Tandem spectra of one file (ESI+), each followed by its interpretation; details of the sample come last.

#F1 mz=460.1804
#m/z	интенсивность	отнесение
86.0969	9999
127.0389	7226	C6H7O3+
70.0657	5805
136.0755	2573
263.0906	1991	C14H15O5+
187.0750	1825	C12H11O2+
159.0805	1739	C11H11O+
110.0714	1666
69.0705	1462	C5H9+
84.0813	1461
129.1022	1432
102.0553	1210
281.1017	1141	C14H17O6+
69.0340	1127	C4H5O+
175.1187	1123
84.0448	1108
219.1010	1005	C13H15O3+
72.0813	949
131.0854	905	C10H11+
85.0288	803	C4H5O2+
147.0763	626
167.0810	464
60.0450	463
181.0596	412
396.3786	399
450.3418	398
369.8851	375
155.0809	361
Annotation: Ion formula C20H30NO11+; adduct and structure open. A better scan would help confirm this. Estimated probability 0.96. RT 2.2 min.

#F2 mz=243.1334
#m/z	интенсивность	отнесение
86.0969	9999	C5H12N+
132.1018	5991	C6H14NO2+
207.1376	5786
149.0959	5229	C10H13O+
84.0448	4809	C4H6NO+
197.1281	4331	C10H17N2O2+
101.0600	2863	C5H9O2+
99.0444	2583	C5H7O2+
74.0970	2370	C4H12N+
167.1064	2318	C10H15O2+
107.0858	1837	C8H11+
81.0703	1752	C6H9+
123.0806	1686	C8H11O+
143.1064	1615	C8H15O2+
125.0961	1586	C8H13O+
209.1171	1512
121.1013	1405	C9H13+
189.1271	1396
111.0807	1099	C7H11O+
109.0652	1043	C7H9O+
95.0860	1032	C7H11+
208.1414	1027
99.0808	973	C6H11O+
97.0653	948	C6H9O+
163.1115	931
119.0858	929	C9H11+
165.1273	915
93.0704	850	C7H9+
Annotation: C11H19N2O4+; most likely C11H18N2O4 as [M+H]+. No structure assigned. Likely class: Carboxylic acids and derivatives. Estimated probability 0.89. RT 2.3 min.
Structure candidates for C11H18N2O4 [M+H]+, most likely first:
Pyroglutamylleucine, CC(C)CC(NC(=O)C1CCC(=O)N1)C(=O)O (13%)
CC(C)CC1NC(=O)C(CCC(=O)O)NC1=O (3%)
not listed (84%)

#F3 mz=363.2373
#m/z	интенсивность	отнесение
83.0497	9999	C5H7O+
125.0961	9033	C8H13O+
107.0856	8334	C8H11+
141.0908	6831	C8H13O2+
293.2102	6557
55.0549	6139	C4H7+
109.1013	5495	C8H13+
133.1009	5495	C10H13+
101.0600	5372	C5H9O2+
85.0288	4889	C4H5O2+
121.1012	4653	C9H13+
139.1117	4552	C9H15O+
91.8874	4495
81.0704	4376	C6H9+
93.0702	4069	C7H9+
143.1065	3938	C8H15O2+
74.0971	3776
119.0857	3687	C9H11+
127.1229	3609
123.0804	3493	C8H11O+
99.0920	3448
171.1011	3386	C9H15O3+
193.1223	3371	C12H17O2+
99.0445	3216	C5H7O2+
109.0651	3201	C7H9O+
135.1169	3120	C10H15+
90.9770	3096
71.0498	3058	C4H7O+
Annotation: Ion formula probably C18H35O7+. This ion alone may not settle the call. Estimated probability 0.80. RT 3.5 min.

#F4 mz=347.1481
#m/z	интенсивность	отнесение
107.0493	9999	C7H7O+
149.0959	3484	C10H13O+
85.0288	2038	C4H5O2+
108.0527	1642
74.0969	1250
211.0751	859	C14H11O2+
143.1064	791	C8H15O2+
283.1535	718
127.0390	705	C6H7O3+
150.0992	701
265.1432	698	C15H21O4+
101.0599	693	C5H9O2+
267.1588	653
145.0493	635	C6H9O4+
99.0443	618	C5H7O2+
173.0594	550	C11H9O2+
69.0341	544	C4H5O+
137.0595	544	C8H9O2+
97.0286	538	C5H5O2+
209.1168	533	C12H17O3+
55.0550	491	C4H7+
249.1479	479	C15H21O3+
125.0962	449	C8H13O+
153.0908	405	C9H13O2+
167.1061	402	C10H15O2+
85.0653	397
111.0806	393
295.1537	391
Annotation: C19H23O6+; most likely C19H22O6 as [M+H]+. No structure assigned. Estimated probability 0.79. RT 2.5 min.

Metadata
Organism: Homo sapiens
Acquired on: Q Exactive
Study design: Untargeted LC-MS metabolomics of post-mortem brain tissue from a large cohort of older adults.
Sample metadata: material: brain tissue
Data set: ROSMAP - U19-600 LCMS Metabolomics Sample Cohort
